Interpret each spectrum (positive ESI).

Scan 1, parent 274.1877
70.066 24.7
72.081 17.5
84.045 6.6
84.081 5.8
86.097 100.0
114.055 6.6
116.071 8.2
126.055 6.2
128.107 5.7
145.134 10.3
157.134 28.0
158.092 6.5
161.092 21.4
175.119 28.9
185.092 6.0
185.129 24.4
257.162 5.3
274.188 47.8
Tentative formulas, best first: C11H24N5O3+ (97% of fragment height). The first would be C11H23N5O3 as [M+H]+. Assuming C11H24N5O3+: fragment formulas: 185.129 C9H17N2O2+, 185.092 C8H13N2O3+, 175.119 C6H15N4O2+, 161.092 C6H13N2O3+, 158.092 C6H12N3O2+, 157.134 C8H17N2O+, 145.134 C7H17N2O+, 128.107 C7H14NO+, 126.055 C6H8NO2+, 116.071 C5H10NO2+, 114.055 C5H8NO2+, 86.097 C5H12N+, 84.081 C5H10N+, 84.045 C4H6NO+, 72.081 C4H10N+, 70.066 C4H8N+. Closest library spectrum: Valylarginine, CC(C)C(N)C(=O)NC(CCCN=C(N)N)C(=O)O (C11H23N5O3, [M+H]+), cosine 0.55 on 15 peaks; too weak to name it. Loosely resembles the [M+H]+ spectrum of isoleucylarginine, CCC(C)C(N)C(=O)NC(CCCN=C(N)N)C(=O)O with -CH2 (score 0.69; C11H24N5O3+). Retention time: 240 s.

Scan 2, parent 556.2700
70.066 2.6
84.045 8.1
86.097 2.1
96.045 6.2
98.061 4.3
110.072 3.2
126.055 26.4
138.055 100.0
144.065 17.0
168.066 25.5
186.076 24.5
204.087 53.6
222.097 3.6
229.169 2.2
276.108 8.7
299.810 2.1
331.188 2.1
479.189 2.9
C22H42N3O13+; most likely C22H38N2O13 as [M+NH4]+. No structure assigned. Likely class: Organooxygen compounds. Confidence 0.78. Retention time: 240 s.
Peak assignments: 276.108 = C11H18NO7+; 204.087 = C8H14NO5+; 186.076 = C8H12NO4+; 168.066 = C8H10NO3+; 144.065 = C6H10NO3+; 138.055 = C7H8NO2+; 126.055 = C6H8NO2+; 98.061 = C5H8NO+; 96.045 = C5H6NO+; 84.045 = C4H6NO+

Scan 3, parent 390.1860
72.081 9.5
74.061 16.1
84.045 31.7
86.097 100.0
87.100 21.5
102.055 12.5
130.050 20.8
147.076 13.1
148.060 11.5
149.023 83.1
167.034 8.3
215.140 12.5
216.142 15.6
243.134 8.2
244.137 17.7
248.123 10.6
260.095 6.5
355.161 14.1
Tentatively Glu-Leu-Glu, CC(C)CC(NC(=O)C(N)CCC(=O)O)C(=O)NC(CCC(=O)O)C(=O)O or a related isomer (C16H27N3O8, [M+H]+). This scan alone may not settle the call. Confidence 0.54. Retention time: 241 s.
Peak assignments: 243.134 = C11H19N2O4+ loss of C5H9NO4; 215.140 = C10H19N2O3+ loss of C6H9NO5; 167.034 = C8H7O4+; 149.023 = C8H5O3+; 148.060 = C5H10NO4+; 147.076 = C5H11N2O3+; 130.050 = C5H8NO3+; 102.055 = C4H8NO2+; 86.097 = C5H12N+; 84.045 = C4H6NO+; 74.061 = C3H8NO+; 72.081 = C4H10N+
Ranked candidates for C16H27N3O8 [M+H]+: 0.54 Glu-Leu-Glu, CC(C)CC(NC(=O)C(N)CCC(=O)O)C(=O)NC(CCC(=O)O)C(=O)O; 0.03 Glu-Ile-Glu, CCC(C)C(NC(=O)C(N)CCC(=O)O)C(=O)NC(CCC(=O)O)C(=O)O; 0.43 something else

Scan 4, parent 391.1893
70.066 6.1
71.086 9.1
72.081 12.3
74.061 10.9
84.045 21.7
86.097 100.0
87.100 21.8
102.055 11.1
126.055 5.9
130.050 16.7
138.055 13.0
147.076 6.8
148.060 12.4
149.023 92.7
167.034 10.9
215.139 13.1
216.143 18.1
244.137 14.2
Ion formula probably C16H28N3O8+. What was isolated is the M+1 isotope of that ion. Confidence 0.57. Retention time: 244 s.

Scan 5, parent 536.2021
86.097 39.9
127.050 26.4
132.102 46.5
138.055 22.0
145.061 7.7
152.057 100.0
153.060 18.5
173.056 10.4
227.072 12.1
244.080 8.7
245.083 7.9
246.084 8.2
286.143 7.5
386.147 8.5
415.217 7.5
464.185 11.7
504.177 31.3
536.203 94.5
Losses from the precursor: CH4O to 504.177. Small ions: 173.056 C6H9N2O4+, 145.061 C5H9N2O3+, 138.055 C7H8NO2+, 132.102 C6H14NO2+, 127.050 C5H7N2O2+, 86.097 C5H12N+. No formula scored well. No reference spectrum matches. Retention time: 250 s.

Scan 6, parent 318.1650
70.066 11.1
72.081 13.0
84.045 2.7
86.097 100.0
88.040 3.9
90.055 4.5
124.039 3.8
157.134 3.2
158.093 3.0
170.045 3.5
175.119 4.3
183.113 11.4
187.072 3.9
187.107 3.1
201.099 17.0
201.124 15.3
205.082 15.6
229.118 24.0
C13H24N3O6+; most likely C13H23N3O6 as [M+H]+. No structure assigned. This scan alone may not settle the call. Confidence 0.81. Retention time: 256 s.
Peak assignments: 229.118 = C10H17N2O4+ loss of C3H7NO2; 205.082 = C7H13N2O5+ loss of C6H11NO; 201.124 = C9H17N2O3+ loss of C4H7NO3; 183.113 = C9H15N2O2+ loss of C4H9NO4; 90.055 = C3H8NO2+; 86.097 = C5H12N+; 72.081 = C4H10N+; 70.066 = C4H8N+

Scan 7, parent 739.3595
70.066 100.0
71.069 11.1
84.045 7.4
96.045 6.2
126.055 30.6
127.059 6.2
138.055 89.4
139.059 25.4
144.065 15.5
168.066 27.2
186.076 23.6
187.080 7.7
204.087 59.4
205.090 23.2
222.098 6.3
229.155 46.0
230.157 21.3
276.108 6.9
Small ions: 168.066 C8H10NO3+, 144.065 C6H10NO3+, 138.055 C7H8NO2+, 126.055 C6H8NO2+, 96.045 C5H6NO+, 84.045 C4H6NO+, 70.066 C4H8N+. No formula scored well. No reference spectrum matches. Retention time: 257 s.

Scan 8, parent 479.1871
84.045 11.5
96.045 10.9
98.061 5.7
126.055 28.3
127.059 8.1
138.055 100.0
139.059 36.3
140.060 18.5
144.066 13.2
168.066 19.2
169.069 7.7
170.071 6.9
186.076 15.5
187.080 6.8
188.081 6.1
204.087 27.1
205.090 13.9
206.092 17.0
Likely (NAG)(NAM)-None, CC(=O)NC1C(OC2C(CO)OC(O)C(NC(C)=O)C2OC(C)C(=O)O)OC(CO)C(O)C1O or a close isomer (C19H32N2O13, [M+H-H2O]+). Likely class: Organooxygen compounds. Confidence 0.78. Retention time: 257 s.
Peak assignments: 204.087 = C8H14NO5+; 186.076 = C8H12NO4+; 168.066 = C8H10NO3+; 144.066 = C6H10NO3+; 138.055 = C7H8NO2+; 126.055 = C6H8NO2+; 98.061 = C5H8NO+; 96.045 = C5H6NO+; 84.045 = C4H6NO+
Ranked candidates: 0.12 (NAG)(NAM)-None, CC(=O)NC1C(OC2C(CO)OC(O)C(NC(C)=O)C2OC(C)C(=O)O)OC(CO)C(O)C1O as [M+H-H2O]+; 0.04 (NAG)(anNAM)-None, CC(=O)NC1C(OC2C3COC(O3)C(NC(C)=O)C2OC(C)C(=O)O)OC(CO)C(O)C1O as [M+H]+; 0.84 something else

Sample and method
Organism: Streptomyces clavuligerus
Mass spectrometer: Q Exactive
Run details: extract: methanol; genotype: nocE overexpression
Title: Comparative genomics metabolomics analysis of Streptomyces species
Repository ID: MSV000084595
